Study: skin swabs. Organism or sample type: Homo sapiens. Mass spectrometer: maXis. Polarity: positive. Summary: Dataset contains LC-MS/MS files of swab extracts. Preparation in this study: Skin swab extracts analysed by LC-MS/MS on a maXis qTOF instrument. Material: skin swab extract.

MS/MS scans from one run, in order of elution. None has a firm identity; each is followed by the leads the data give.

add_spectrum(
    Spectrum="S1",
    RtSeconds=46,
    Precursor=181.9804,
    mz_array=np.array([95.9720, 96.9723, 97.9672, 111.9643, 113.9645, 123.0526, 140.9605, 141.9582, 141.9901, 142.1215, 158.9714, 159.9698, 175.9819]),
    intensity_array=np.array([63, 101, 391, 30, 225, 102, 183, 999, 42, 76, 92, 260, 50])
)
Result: Reads as inorganic or metal-containing ion.

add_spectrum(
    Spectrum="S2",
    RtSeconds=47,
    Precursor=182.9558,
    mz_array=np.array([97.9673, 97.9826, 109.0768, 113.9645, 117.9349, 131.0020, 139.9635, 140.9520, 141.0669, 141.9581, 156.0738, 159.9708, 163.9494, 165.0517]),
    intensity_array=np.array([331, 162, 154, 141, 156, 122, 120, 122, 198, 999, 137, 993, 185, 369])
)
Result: Reads as inorganic or metal-containing ion. This scan alone may not settle the call.

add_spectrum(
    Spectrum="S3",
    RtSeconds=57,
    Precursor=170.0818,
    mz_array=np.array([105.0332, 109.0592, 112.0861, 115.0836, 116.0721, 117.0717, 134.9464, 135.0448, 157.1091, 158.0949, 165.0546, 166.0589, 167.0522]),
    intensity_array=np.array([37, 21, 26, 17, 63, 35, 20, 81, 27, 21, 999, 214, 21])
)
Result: Best ion formula, uncertain: C8H12NO3+. Another ion of the same compound would help confirm this. Much of the strong signal is not assigned to this ion.

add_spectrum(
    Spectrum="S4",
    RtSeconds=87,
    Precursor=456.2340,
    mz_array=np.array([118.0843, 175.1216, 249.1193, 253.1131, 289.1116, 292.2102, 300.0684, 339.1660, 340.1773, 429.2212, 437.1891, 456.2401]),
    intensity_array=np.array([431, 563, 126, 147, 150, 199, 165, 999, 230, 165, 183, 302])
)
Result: Precursor loses HCN to 429.2212. Small ions: 118.0843 C5H12NO2+. Formula candidates: C21H34N3O8+, score 0.08. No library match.

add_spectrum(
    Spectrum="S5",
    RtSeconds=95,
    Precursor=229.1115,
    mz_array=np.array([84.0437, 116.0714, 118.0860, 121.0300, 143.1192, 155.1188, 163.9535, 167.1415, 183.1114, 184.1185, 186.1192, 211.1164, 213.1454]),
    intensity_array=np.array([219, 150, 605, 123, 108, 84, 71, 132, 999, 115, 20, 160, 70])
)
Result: Formula: undetermined. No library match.

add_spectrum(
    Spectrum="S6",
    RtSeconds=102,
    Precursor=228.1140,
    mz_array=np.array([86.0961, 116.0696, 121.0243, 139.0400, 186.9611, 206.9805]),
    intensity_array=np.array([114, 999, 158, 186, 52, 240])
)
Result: Small ions: 86.0961 C5H12N+. Formula: undetermined. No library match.

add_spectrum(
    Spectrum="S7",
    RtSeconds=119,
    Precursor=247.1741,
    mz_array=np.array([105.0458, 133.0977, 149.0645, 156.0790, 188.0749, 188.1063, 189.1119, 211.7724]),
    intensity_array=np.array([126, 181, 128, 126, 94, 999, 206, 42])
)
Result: Best ion formula, uncertain: C12H24NO4+. What was isolated is the M+1 isotope of that ion.

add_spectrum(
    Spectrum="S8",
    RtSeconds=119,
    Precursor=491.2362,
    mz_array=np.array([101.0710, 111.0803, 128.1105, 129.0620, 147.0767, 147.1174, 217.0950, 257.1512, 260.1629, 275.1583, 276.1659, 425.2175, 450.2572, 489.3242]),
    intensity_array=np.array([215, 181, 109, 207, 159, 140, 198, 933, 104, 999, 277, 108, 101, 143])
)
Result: Small ions: 101.0710 C4H9N2O+. Formula candidates: C23H36N2NaO8+, score 0.09. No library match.

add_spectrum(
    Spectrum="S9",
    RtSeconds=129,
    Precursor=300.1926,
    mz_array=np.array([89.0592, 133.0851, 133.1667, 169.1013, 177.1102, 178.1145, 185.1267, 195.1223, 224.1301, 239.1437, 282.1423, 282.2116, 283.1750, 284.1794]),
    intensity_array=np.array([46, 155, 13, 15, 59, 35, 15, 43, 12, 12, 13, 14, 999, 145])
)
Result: Best ion formula, uncertain: C19H26NO2+. This scan alone may not settle the call. Much of the strong signal is not assigned to this ion.

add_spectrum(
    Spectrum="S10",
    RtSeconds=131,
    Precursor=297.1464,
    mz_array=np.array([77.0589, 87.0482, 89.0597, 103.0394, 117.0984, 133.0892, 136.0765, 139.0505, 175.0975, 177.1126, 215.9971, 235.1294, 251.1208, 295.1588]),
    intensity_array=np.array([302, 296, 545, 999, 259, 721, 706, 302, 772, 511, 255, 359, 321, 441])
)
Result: Small ions: 89.0597 C4H9O2+, 77.0589 C3H9O2+. Formula: undetermined. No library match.

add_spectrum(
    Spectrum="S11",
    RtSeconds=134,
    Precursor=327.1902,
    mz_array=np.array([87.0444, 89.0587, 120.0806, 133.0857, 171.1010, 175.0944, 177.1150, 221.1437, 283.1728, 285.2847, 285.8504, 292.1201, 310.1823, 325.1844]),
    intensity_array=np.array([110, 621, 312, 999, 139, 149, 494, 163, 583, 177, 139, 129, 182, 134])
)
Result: Small ions: 89.0587 C4H9O2+, 87.0444 C4H7O2+. Formula: undetermined. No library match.

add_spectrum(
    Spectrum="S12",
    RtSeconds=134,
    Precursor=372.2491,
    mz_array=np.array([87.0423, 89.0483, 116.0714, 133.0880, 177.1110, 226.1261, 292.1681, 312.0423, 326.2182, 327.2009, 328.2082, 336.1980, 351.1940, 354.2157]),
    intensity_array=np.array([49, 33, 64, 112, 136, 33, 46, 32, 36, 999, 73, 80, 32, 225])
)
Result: Small ions: 116.0714 C5H10NO2+. Formula candidates: C18H34N3O5+, score 0.09. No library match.

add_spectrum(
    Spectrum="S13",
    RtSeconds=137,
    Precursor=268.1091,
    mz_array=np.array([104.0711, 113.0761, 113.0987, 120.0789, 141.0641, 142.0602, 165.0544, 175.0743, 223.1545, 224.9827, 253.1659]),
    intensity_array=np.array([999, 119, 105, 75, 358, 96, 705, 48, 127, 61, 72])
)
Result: Small ions: 104.0711 C4H10NO2+. Formula candidates: C15H14N3O2+, score 0.35. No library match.

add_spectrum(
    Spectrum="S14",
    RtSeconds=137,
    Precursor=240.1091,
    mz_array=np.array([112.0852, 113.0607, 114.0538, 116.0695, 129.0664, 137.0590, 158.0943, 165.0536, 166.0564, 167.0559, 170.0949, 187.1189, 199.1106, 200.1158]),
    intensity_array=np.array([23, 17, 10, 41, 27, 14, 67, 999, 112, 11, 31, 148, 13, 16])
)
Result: Formula: undetermined. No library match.

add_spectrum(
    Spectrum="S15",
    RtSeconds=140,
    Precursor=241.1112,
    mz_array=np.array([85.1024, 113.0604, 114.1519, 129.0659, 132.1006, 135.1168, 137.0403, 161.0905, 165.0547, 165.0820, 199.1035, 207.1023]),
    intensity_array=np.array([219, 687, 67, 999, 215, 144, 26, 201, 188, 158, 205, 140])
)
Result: Small ions: 85.1024 C6H13+. Formula: undetermined. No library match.

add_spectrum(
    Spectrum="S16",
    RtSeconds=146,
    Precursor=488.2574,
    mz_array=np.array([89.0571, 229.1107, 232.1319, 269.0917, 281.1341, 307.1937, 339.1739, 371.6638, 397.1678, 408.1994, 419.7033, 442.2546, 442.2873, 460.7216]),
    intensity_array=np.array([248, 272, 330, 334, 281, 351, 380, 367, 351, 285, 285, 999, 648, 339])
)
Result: Precursor loses CH2O2 to 442.2546. Formula candidates: C26H38N3O4S+, score 0.10. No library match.

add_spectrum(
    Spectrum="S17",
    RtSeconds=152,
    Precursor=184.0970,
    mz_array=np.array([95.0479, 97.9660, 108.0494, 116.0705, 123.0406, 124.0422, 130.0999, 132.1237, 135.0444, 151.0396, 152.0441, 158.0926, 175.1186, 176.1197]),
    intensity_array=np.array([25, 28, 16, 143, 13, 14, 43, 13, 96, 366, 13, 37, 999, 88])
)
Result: Best ion formula, uncertain: C9H14NO3+. This scan alone may not settle the call. Much of the strong signal is not assigned to this ion.

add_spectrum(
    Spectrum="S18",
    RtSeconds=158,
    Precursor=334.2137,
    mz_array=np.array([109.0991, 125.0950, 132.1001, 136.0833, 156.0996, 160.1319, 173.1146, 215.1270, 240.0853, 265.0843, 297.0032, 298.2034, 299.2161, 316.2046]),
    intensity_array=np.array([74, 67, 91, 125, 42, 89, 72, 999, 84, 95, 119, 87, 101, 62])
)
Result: Formula candidates: C18H28N3O3+, score 0.15. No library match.

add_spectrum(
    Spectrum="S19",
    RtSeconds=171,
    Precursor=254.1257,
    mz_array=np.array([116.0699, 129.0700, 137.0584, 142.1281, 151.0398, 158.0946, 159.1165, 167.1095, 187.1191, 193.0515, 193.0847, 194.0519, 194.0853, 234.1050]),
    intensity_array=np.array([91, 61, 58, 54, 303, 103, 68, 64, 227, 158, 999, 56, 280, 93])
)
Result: Small ions: 116.0699 C5H10NO2+. Formula: undetermined. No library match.

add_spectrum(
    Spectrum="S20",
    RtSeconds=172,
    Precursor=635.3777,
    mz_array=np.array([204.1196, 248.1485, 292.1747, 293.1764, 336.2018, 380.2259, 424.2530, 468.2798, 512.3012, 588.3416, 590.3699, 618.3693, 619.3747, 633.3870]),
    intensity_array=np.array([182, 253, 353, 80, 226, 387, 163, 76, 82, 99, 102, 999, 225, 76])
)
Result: Best ion formula, uncertain: C28H59O15+. This scan alone may not settle the call. Much of the strong signal is not assigned to this ion.

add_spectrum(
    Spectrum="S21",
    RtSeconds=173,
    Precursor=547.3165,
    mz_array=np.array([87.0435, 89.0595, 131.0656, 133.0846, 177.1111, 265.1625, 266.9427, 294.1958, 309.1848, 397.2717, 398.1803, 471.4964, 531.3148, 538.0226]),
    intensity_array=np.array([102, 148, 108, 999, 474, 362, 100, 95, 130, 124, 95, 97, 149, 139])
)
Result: Small ions: 89.0595 C4H9O2+, 87.0435 C4H7O2+. Formula: undetermined. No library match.

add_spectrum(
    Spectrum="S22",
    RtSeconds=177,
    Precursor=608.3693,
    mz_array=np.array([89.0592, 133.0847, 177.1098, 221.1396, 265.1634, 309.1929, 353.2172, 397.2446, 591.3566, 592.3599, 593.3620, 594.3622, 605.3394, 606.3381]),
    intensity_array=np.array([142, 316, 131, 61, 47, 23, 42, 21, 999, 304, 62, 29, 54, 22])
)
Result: Small ions: 89.0592 C4H9O2+. Formula candidates: C31H55NNaO9+, score 0.10. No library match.

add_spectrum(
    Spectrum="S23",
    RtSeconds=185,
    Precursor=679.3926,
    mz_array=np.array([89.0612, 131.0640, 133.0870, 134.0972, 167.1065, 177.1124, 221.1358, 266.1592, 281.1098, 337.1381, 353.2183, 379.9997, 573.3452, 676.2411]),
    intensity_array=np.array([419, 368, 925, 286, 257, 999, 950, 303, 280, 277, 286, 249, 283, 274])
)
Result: Small ions: 89.0612 C4H9O2+. Formula: undetermined. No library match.

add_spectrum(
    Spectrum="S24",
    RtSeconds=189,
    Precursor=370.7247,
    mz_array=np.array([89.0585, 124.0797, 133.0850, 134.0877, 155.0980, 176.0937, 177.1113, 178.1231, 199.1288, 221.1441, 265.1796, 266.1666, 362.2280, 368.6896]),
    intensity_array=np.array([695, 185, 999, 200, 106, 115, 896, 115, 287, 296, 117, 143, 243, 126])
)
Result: Small ions: 89.0585 C4H9O2+. Formula: undetermined. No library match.

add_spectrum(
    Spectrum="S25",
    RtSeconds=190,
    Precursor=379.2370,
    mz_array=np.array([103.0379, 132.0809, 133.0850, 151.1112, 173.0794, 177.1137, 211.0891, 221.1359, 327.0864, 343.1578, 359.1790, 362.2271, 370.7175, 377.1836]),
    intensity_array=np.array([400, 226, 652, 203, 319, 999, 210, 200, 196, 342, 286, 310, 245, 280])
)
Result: Small ions: 103.0379 C4H7O3+. Formula: undetermined. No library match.

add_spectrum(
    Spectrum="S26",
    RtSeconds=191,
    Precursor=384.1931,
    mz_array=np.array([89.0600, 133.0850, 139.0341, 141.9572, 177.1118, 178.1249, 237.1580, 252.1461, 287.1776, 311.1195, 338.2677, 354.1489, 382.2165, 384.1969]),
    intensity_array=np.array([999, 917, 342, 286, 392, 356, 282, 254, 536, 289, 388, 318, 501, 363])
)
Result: Small ions: 89.0600 C4H9O2+. Formula: undetermined. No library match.

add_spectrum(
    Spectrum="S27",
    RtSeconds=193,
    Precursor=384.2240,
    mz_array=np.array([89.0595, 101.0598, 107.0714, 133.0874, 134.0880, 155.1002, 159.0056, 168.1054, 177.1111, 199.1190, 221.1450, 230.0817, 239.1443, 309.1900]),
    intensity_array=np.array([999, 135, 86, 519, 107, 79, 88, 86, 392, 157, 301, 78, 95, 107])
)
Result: Precursor loses C2H5NO2 to 309.1900. Small ions: 89.0595 C4H9O2+. Formula: undetermined. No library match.

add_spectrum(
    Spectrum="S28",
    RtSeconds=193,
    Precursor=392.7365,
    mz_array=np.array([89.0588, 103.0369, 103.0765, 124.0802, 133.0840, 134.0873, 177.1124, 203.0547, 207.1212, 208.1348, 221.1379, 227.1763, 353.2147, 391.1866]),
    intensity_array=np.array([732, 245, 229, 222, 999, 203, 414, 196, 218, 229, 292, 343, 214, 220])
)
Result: Small ions: 103.0369 C4H7O3+, 89.0588 C4H9O2+. Formula: undetermined. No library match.

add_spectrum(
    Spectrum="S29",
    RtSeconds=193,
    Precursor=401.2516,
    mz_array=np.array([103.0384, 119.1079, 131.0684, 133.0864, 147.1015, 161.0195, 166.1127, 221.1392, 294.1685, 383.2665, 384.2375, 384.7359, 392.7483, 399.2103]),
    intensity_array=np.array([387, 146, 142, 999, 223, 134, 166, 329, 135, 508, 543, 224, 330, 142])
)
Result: Small ions: 119.1079 C6H15O2+, 103.0384 C4H7O3+. Formula: undetermined. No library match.
